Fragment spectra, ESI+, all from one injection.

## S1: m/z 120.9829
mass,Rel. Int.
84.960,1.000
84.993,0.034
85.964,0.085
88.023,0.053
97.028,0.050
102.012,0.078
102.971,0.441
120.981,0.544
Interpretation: Likely inorganic or metal-containing ion. This scan alone may not settle the call. It comes off at 0.8 min.

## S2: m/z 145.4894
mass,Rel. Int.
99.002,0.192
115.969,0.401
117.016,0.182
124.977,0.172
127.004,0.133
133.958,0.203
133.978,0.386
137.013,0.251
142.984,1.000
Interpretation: Likely inorganic or metal-containing ion. It comes off at 1.1 min.

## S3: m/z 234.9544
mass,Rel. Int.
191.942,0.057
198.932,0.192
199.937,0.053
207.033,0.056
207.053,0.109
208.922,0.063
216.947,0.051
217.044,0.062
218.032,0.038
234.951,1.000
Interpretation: Likely inorganic or metal-containing ion. This scan alone may not settle the call. It comes off at 0.9 min.

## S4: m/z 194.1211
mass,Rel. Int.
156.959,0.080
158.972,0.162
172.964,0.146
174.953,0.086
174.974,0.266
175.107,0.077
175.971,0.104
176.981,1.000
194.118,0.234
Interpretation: Likely inorganic or metal-containing ion. It comes off at 1.8 min.

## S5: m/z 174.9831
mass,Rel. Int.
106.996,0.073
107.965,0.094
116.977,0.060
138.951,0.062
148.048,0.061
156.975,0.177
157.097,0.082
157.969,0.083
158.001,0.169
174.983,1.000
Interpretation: Likely inorganic or metal-containing ion. This scan alone may not settle the call. It comes off at 0.9 min.

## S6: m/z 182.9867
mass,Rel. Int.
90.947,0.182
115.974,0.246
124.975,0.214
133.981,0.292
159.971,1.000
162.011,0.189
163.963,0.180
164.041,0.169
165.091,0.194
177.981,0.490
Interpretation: Tentative composition C9H4NaOS+. This scan alone may not settle the call. Some main peaks are unassigned, so the spectrum may be mixed. It comes off at 1.3 min.

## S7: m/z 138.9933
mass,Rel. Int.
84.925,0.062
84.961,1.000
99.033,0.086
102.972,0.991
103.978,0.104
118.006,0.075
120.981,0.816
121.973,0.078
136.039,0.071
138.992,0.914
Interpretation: Reads as calcium adduct ion (CaCH7O5+). It comes off at 1.5 min.

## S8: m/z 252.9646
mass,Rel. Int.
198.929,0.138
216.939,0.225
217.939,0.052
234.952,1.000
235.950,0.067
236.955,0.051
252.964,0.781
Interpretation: Likely inorganic or metal-containing ion. It comes off at 0.8 min.

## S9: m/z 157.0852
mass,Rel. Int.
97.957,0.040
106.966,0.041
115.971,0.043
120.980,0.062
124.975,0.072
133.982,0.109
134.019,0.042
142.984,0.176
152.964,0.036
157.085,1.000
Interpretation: Likely inorganic or metal-containing ion. This scan alone may not settle the call. It comes off at 1.1 min.

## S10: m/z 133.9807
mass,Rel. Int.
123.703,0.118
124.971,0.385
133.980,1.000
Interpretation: Likely inorganic or metal-containing ion. This scan alone may not settle the call. It comes off at 1.8 min.

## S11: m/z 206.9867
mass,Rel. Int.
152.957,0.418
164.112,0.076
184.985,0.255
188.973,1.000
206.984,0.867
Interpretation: Likely inorganic or metal-containing ion. This scan alone may not settle the call. It comes off at 1.4 min.

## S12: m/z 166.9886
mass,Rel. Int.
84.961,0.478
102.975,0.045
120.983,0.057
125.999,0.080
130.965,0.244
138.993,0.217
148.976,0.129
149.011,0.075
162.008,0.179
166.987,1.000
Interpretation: Likely inorganic or metal-containing ion. This scan alone may not settle the call. It comes off at 1.4 min.

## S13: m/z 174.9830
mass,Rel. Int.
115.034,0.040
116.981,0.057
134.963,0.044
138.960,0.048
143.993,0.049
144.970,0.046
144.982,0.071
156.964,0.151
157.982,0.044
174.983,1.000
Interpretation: Likely inorganic or metal-containing ion. This scan alone may not settle the call. It comes off at 1.5 min.

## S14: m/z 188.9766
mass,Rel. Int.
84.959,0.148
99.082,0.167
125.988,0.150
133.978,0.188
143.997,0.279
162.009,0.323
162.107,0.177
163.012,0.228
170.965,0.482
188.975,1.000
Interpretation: Likely inorganic or metal-containing ion. This scan alone may not settle the call. It comes off at 1.7 min.

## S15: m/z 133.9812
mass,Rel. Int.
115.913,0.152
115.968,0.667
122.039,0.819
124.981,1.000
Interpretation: Likely inorganic or metal-containing ion. This scan alone may not settle the call. It comes off at 1.3 min.

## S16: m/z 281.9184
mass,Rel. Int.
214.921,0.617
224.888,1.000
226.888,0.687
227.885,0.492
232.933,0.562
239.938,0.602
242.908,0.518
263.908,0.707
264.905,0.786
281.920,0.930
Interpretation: Likely inorganic or metal-containing ion. This scan alone may not settle the call. It comes off at 0.8 min.

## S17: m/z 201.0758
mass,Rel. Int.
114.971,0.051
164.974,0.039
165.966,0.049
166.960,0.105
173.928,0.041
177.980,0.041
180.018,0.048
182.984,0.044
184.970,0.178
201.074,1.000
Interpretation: Likely inorganic or metal-containing ion. This scan alone may not settle the call. It comes off at 1.1 min.

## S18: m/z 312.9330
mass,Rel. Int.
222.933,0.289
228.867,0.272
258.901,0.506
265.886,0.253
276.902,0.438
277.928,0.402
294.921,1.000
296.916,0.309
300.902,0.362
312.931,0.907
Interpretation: Likely inorganic or metal-containing ion. This scan alone may not settle the call. It comes off at 1.7 min.

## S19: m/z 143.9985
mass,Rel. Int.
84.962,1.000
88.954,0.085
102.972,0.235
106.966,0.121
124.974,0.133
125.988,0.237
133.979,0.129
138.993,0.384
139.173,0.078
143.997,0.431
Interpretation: Likely inorganic or metal-containing ion. It comes off at 1.3 min.

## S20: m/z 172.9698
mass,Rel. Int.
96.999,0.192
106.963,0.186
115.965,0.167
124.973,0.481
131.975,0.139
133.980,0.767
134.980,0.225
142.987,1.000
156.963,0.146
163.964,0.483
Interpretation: Likely inorganic or metal-containing ion. It comes off at 1.2 min.

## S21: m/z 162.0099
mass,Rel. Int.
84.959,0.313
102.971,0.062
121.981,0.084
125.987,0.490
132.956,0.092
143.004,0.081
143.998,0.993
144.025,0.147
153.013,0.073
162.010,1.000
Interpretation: Likely inorganic or metal-containing ion. It comes off at 0.9 min.

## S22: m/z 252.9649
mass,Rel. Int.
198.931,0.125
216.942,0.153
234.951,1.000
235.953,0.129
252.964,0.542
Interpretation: Likely inorganic or metal-containing ion. It comes off at 1.4 min.

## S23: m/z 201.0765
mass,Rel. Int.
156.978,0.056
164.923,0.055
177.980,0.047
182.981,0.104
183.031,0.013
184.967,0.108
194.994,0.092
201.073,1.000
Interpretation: Likely inorganic or metal-containing ion. This scan alone may not settle the call. It comes off at 1.8 min.

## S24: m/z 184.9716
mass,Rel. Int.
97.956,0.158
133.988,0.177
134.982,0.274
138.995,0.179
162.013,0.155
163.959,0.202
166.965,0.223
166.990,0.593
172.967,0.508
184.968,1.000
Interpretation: Likely inorganic or metal-containing ion. This scan alone may not settle the call. It comes off at 1.4 min.

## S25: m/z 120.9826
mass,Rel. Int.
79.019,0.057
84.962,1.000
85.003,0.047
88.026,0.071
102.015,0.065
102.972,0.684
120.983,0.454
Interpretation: Mass differences fit H2O to 102.972, 2 H2O to 84.962. No confident formula. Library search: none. It comes off at 1.3 min.

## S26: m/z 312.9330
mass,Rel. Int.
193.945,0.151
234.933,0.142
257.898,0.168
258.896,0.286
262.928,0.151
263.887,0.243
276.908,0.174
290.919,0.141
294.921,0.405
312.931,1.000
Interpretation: Likely inorganic or metal-containing ion. This scan alone may not settle the call. It comes off at 1.3 min.

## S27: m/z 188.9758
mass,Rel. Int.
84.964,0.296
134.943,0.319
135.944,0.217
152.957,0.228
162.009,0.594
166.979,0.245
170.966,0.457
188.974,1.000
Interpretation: Likely inorganic or metal-containing ion. It comes off at 0.9 min.

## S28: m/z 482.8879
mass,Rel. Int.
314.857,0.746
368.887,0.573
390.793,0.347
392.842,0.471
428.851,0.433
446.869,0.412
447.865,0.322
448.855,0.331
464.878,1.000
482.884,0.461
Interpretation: Mass differences fit H2O to 464.878, 2 H2O to 446.869. No confident formula. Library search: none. It comes off at 1.1 min.

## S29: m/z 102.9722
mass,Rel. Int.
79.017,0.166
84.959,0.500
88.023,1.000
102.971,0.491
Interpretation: Likely inorganic or metal-containing ion. This scan alone may not settle the call. It comes off at 1.1 min.

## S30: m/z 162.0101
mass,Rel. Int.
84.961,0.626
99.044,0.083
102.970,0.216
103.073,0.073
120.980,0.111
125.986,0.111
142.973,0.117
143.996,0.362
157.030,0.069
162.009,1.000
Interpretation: Likely inorganic or metal-containing ion. It comes off at 1.5 min.

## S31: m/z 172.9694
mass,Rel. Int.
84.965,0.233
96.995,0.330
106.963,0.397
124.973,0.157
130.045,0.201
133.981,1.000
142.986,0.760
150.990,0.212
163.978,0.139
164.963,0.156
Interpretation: Likely inorganic or metal-containing ion. This scan alone may not settle the call. It comes off at 0.8 min.

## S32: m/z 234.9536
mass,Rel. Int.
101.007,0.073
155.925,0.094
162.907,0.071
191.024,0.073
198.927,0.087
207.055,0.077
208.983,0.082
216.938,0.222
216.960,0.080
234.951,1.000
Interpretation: Likely inorganic or metal-containing ion. This scan alone may not settle the call. It comes off at 1.4 min.

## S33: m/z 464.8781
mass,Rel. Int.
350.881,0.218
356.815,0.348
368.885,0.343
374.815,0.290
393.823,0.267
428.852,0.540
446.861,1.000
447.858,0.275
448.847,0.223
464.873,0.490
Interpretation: No confident formula. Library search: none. It comes off at 1.7 min.

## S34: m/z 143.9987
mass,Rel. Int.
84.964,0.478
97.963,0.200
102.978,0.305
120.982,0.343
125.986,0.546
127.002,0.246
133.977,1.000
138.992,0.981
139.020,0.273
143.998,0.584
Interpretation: Likely inorganic or metal-containing ion. It comes off at 0.9 min.

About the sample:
Mass spectrometer: maXis
Run type: blank
Method: C18 reverse phase, ESI positive, maXis
Title: Shiseido skin samples
Tags: skin, beauty products
Repository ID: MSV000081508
